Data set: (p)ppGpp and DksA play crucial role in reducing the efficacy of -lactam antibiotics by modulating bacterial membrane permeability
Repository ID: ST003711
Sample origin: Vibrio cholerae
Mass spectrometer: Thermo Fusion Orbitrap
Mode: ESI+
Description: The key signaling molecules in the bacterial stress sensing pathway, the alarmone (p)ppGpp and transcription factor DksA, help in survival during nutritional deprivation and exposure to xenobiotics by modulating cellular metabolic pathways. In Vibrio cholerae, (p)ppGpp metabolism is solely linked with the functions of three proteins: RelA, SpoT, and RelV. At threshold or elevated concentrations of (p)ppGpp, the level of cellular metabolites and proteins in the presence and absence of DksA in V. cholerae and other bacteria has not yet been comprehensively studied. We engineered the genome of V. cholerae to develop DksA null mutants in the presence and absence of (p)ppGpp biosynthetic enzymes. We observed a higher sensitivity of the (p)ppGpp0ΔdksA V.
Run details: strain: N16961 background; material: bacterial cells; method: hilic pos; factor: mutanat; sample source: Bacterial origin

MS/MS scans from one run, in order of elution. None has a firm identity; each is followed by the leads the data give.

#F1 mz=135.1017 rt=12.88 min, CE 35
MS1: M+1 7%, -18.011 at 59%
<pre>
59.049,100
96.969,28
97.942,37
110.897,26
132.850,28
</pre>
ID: C6H15O3+; most likely C6H14O3 as [M+H]+. No structure assigned. Much of the strong signal is not assigned to this ion.

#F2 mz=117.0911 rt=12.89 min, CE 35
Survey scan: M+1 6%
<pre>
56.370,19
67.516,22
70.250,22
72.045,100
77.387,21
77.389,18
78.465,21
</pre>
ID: Composition C6H13O2+; not identified further. A better scan would help confirm this. Much of the strong signal is not assigned to this ion.

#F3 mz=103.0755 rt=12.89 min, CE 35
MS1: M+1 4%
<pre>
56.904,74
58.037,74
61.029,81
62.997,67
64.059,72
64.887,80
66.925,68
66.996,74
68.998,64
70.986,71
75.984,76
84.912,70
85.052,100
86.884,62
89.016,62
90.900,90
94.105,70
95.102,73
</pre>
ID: Precursor loses C3H6 to 61.029. Best ion formula, uncertain: C5H11O2+. Much of the strong signal is not assigned to this ion.

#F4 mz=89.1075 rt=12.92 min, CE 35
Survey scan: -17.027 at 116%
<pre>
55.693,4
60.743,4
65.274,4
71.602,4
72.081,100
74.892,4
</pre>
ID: Precursor loses NH3 to 72.081. Composition C4H13N2+; not identified further. Class: Organonitrogen compounds. A better scan would help confirm this. (p = 0.98).
Ranked candidates for C4H12N2 [M+H]+: 14% Putrescine, NCCCCN | 5% 1,1-Dimethylethylenediamine, CN(C)CCN | 4% N-Ethylethylenediamine, CCNCCN | 4% 3-aminopropyl(methanidyl)azanium, [CH2-][NH2+]CCCN | 73% not listed

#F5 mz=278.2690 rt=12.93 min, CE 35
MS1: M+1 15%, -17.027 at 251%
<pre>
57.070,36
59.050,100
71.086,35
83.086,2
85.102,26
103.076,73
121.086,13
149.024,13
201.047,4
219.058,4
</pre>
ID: Main product ions: 103.076 C5H11O2+, 71.086 C5H11+, 59.050 C3H7O+, 57.070 C4H9+. [M+NH4]+ of C15H32O3; a weak lead is 1-[2-(2-methoxyethoxy)ethoxy]decane, CCCCCCCCCCOCCOCCOC or something close to it. (p = 0.52).
Ranked candidates for C15H32O3 [M+NH4]+: 52% 1-[2-(2-methoxyethoxy)ethoxy]decane, CCCCCCCCCCOCCOCCOC | 4% 2-(1-decoxypropan-2-yloxy)ethanol, CCCCCCCCCCOCC(C)OCCO | 44% not listed

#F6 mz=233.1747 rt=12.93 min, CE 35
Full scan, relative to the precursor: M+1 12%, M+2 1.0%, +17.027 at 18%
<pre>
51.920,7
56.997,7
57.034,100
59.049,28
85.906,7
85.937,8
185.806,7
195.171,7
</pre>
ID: Assigned ions: 59.049 C3H7O+, 57.034 C3H5O+, 56.997 C2HO2+. Best ion formula, uncertain: C12H25O4+. (p = 0.85)

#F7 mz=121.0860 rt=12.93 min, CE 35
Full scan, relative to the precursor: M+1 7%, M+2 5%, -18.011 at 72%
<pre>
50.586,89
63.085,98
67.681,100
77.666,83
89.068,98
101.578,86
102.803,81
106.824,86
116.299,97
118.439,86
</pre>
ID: Composition C5H13O3+; not identified further. A better scan would help confirm this. Much of the strong signal is not assigned to this ion.

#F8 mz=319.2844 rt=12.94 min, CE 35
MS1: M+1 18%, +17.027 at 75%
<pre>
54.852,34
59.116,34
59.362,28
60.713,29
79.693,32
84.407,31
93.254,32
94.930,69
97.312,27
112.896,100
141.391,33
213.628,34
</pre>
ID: Best ion formula, uncertain: C18H39O4+. This ion alone may not settle the call. Much of the strong signal is not assigned to this ion.

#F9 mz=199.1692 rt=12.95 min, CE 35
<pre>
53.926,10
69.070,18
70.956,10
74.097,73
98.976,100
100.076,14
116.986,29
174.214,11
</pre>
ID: Best ion formula, uncertain: C12H23O2+. Much of the strong signal is not assigned to this ion. The spectrum may be mixed.

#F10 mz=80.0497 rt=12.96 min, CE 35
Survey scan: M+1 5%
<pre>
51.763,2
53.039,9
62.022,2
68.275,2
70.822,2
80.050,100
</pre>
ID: Precursor loses HCN to 53.039. Composition C5H6N+; not identified further. A better scan would help confirm this. (p = 0.98)

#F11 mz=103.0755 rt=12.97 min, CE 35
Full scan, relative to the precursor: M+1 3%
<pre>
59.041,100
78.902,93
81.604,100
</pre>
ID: Composition C5H11O2+; not identified further. A better scan would help confirm this. Much of the strong signal is not assigned to this ion.

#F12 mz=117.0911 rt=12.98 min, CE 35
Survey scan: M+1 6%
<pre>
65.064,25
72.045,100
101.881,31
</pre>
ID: C6H13O2+; most likely C6H12O2 as [M+H]+. No structure assigned. Much of the strong signal is not assigned to this ion.

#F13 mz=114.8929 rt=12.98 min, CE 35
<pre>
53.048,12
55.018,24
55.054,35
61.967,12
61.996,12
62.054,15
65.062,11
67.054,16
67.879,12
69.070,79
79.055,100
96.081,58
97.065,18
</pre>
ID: Unknown. The spectrum may be mixed.

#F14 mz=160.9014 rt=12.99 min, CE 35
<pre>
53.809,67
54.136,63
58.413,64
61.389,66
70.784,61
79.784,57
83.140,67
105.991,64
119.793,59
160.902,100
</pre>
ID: Reads as inorganic or metal-containing ion. A better scan would help confirm this. (p = 0.78)

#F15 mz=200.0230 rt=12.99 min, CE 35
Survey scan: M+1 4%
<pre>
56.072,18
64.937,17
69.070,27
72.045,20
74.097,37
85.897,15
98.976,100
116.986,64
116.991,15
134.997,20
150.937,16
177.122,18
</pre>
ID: Reads as inorganic or metal-containing ion. (p = 0.80)

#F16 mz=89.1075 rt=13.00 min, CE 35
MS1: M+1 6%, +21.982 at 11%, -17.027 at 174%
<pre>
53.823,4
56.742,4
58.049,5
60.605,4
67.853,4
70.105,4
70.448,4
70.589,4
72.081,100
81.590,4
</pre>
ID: Precursor loses NH3 to 72.081. C4H13N2+; most likely C4H12N2 as [M+H]+. No structure assigned. A better scan would help confirm this. (p = 0.84).
Ranked candidates for C4H12N2 [M+H]+: 33% Putrescine, NCCCCN | 5% 1,1-Dimethylethylenediamine, CN(C)CCN | 62% not listed

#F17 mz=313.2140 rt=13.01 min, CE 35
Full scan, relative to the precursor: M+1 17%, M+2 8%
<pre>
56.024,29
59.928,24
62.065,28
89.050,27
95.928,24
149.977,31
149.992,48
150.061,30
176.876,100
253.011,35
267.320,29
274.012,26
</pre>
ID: Composition C16H34KO3+; not identified further. This ion alone may not settle the call. Much of the strong signal is not assigned to this ion.

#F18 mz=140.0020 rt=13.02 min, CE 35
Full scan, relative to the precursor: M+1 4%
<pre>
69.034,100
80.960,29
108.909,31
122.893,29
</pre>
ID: Reads as inorganic or metal-containing ion. (p = 0.65)

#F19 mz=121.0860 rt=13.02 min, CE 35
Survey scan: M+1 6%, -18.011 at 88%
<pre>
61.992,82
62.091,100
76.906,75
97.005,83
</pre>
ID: Best ion formula, uncertain: C5H13O3+. Much of the strong signal is not assigned to this ion.

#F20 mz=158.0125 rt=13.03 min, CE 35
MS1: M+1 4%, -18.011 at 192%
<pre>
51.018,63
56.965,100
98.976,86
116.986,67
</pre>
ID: Reads as inorganic or metal-containing ion. (p = 0.65)

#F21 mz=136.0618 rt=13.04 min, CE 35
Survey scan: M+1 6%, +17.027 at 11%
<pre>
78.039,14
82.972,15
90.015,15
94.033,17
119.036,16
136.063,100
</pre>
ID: Precursor loses NH3 to 119.036. Composition C5H6N5+; not identified further.

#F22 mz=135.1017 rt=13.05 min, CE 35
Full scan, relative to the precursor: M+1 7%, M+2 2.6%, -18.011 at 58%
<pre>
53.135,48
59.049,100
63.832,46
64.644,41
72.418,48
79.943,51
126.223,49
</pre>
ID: Composition C6H15O3+; not identified further. A better scan would help confirm this. Much of the strong signal is not assigned to this ion.

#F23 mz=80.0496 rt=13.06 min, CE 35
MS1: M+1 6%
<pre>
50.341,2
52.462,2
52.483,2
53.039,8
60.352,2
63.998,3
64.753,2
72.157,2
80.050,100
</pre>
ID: Precursor loses HCN to 53.039. Composition C5H6N+; not identified further. May be an in-source fragment.

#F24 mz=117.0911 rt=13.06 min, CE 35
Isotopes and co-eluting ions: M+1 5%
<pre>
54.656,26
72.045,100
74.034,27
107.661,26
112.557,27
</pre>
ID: Composition C6H13O2+; not identified further. A better scan would help confirm this. Much of the strong signal is not assigned to this ion.

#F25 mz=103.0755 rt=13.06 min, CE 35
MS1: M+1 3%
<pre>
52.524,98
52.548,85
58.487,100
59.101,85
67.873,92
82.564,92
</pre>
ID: Composition C5H11O2+; not identified further. A better scan would help confirm this. Much of the strong signal is not assigned to this ion.
